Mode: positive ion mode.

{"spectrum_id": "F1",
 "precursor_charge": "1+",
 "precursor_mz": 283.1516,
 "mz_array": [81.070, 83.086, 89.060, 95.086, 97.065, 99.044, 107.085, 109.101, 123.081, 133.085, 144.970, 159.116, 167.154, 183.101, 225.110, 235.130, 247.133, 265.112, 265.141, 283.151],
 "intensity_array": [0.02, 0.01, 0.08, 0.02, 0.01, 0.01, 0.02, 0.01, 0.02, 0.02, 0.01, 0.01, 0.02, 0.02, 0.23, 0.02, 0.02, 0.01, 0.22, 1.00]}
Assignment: C13H24NaO5+; most likely C13H24O5 as [M+Na]+. No structure assigned. RT = 418 s

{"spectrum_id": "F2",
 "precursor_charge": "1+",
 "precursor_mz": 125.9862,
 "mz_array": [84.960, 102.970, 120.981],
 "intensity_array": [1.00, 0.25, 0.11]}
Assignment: Reads as calcium adduct ion (CaC3H4NO2+). RT = 419 s

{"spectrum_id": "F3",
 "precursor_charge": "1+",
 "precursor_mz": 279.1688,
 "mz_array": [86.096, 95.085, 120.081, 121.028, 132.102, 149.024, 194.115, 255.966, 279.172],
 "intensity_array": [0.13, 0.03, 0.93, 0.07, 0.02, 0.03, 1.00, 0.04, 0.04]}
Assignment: C15H23N2O3+; most likely C15H22N2O3 as [M+H]+. No structure assigned. This scan alone may not settle the call. RT = 426 s
